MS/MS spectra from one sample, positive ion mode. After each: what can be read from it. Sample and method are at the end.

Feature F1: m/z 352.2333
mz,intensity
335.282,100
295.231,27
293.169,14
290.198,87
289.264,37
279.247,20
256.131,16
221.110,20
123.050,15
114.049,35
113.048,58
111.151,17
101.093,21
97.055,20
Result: Ion formula C16H34NO7+; adduct and structure open. A better scan would help confirm this. Much of the strong signal is not assigned to this ion. tR 259 s.

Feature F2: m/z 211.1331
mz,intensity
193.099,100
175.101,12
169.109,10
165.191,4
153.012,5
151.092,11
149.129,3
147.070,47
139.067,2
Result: Ion formula C12H19O3+; adduct and structure open. A better scan would help confirm this. Much of the strong signal is not assigned to this ion. tR 263 s.

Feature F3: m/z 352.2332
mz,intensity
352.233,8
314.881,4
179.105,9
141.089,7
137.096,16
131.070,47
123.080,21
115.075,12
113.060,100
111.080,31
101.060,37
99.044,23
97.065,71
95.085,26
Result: C16H34NO7+; most likely C16H30O7 as [M+NH4]+. No structure assigned. tR 263 s.
Fragment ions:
95.085 = C7H11+
97.065 = C6H9O+
99.044 = C5H7O2+
101.060 = C5H9O2+
111.080 = C7H11O+
113.060 = C6H9O2+
115.075 = C6H11O2+
123.080 = C8H11O+
131.070 = C6H11O3+
137.096 = C9H13O+
352.233 = C16H34NO7+ (precursor)

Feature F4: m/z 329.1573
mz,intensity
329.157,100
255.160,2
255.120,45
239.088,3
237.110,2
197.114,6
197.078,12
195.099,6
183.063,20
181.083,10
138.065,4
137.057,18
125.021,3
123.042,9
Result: Mass differences fit C5H8O4 to 197.114. Ranked ion formulas (unconfirmed): C14H26NaO7+ (score 0.09, explains 98%). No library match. tR 264 s.

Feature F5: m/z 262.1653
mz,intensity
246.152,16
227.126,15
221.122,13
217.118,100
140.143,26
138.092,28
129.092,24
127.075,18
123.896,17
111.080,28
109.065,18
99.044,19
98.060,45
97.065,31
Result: Small ions: 140.143 C9H18N+, 129.092 C7H13O2+. No formula scored well. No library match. tR 265 s.

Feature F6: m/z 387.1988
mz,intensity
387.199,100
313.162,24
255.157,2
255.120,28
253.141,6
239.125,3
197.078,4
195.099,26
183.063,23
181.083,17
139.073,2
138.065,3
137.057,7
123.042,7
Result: C17H32NaO8+; most likely C17H32O8 as [M+Na]+. No structure assigned. tR 267 s.
Fragment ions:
123.042 = C5H8NaO2+
137.057 = C6H10NaO2+
139.073 = C6H12NaO2+
181.083 = C8H14NaO3+
183.063 = C7H12NaO4+
195.099 = C9H16NaO3+
197.078 = C8H14NaO4+
239.125 = C11H20NaO4+
253.141 = C12H22NaO4+
255.120 = C11H20NaO5+
255.157 = C12H24NaO4+
387.199 = C17H32NaO8+ (precursor)

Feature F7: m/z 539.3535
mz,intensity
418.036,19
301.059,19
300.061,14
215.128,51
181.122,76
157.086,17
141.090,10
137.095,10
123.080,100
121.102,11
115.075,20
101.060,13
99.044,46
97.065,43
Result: Small ions: 121.102 C9H13+. Ranked ion formulas (unconfirmed): C25H51N2O10+ (score 0.09, explains 80%). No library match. tR 269 s.

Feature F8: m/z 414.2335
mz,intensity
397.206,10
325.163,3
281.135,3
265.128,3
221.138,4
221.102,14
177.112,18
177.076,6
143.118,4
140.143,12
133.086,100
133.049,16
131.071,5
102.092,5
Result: Small ions: 140.143 C9H18N+. No formula scored well. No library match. tR 270 s.

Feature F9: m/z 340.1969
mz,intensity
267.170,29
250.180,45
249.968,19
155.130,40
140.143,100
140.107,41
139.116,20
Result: Small ions: 140.143 C9H18N+. No formula scored well. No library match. tR 272 s.

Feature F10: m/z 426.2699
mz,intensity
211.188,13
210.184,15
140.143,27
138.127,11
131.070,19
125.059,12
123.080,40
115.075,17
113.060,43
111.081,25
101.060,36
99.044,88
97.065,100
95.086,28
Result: Best ion formula, uncertain: C19H40NO9+. tR 273 s.
Fragment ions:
95.086 = C7H11+
97.065 = C6H9O+
99.044 = C5H7O2+
101.060 = C5H9O2+
111.081 = C7H11O+
113.060 = C6H9O2+
115.075 = C6H11O2+
123.080 = C8H11O+
125.059 = C7H9O2+
131.070 = C6H11O3+
210.184 = C13H24NO+

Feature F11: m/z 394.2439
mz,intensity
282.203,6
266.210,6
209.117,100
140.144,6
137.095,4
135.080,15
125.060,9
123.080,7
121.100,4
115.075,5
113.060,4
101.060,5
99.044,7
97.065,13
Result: Ranked ion formulas (unconfirmed): C18H36NO8+ (score 0.62, explains 84%). Assuming C18H36NO8+: fragment formulas: 266.210 C16H28NO2+, 209.117 C12H17O3+, 137.095 C9H13O+, 135.080 C9H11O+, 125.060 C7H9O2+, 123.080 C8H11O+, 121.100 C9H13+, 115.075 C6H11O2+, 113.060 C6H9O2+, 101.060 C5H9O2+, 99.044 C5H7O2+, 97.065 C6H9O+. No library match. tR 278 s.

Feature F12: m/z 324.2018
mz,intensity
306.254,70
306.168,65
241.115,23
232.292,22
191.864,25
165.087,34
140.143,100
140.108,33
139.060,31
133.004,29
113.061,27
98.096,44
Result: Small ions: 140.143 C9H18N+, 140.108 C8H14NO+, 113.061 C6H9O2+, 98.096 C6H12N+. No formula scored well. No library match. tR 279 s.

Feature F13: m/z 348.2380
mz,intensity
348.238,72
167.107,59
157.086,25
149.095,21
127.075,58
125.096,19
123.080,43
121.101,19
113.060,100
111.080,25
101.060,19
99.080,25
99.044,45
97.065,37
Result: Best ion formula, uncertain: C17H34NO6+. tR 279 s.
Fragment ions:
97.065 = C6H9O+
99.044 = C5H7O2+
99.080 = C6H11O+
101.060 = C5H9O2+
111.080 = C7H11O+
113.060 = C6H9O2+
121.101 = C9H13+
123.080 = C8H11O+
125.096 = C8H13O+
127.075 = C7H11O2+
149.095 = C10H13O+
157.086 = C8H13O3+
167.107 = C10H15O2+
348.238 = C17H34NO6+ (precursor)

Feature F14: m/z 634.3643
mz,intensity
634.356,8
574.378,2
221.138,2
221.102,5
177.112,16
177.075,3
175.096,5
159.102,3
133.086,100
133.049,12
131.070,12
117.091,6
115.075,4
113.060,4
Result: C27H56NO15+; most likely C27H52O15 as [M+NH4]+. No structure assigned. tR 280 s.
Fragment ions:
113.060 = C6H9O2+
115.075 = C6H11O2+
117.091 = C6H13O2+
131.070 = C6H11O3+
133.049 = C5H9O4+
133.086 = C6H13O3+
175.096 = C8H15O4+
177.112 = C8H17O4+
221.102 = C9H17O6+
Structure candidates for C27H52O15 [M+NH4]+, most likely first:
C=COCCOCCOCCOCCOCCOCCOCCOCCOCCOCCOCCOCCOC(=O)O (in silico): 9%
CC(=O)OCCOCCOCCOCCOCCOCCOCCOCCOCCOCCOCCOCCC(=O)O: 3%
C=COC(=O)OCCOCCOCCOCCOCCOCCOCCOCCOCCOCCOCCOCCO (in silico): 3%
something else: 85%

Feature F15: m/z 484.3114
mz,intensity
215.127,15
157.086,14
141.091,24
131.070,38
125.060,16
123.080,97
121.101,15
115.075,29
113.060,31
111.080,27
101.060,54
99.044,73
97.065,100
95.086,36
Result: C22H46NO10+; most likely C22H42O10 as [M+NH4]+. No structure assigned. tR 288 s.
Fragment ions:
95.086 = C7H11+
97.065 = C6H9O+
99.044 = C5H7O2+
101.060 = C5H9O2+
111.080 = C7H11O+
113.060 = C6H9O2+
115.075 = C6H11O2+
121.101 = C9H13+
123.080 = C8H11O+
125.060 = C7H9O2+
131.070 = C6H11O3+
141.091 = C8H13O2+
157.086 = C8H13O3+
215.127 = C11H19O4+

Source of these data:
Organism or sample type: Homo sapiens
Instrument: LTQ Orbitrap Velos
Material: primary human airway epithelial cells
Time: 36 h
Treatment: mock infection
Method: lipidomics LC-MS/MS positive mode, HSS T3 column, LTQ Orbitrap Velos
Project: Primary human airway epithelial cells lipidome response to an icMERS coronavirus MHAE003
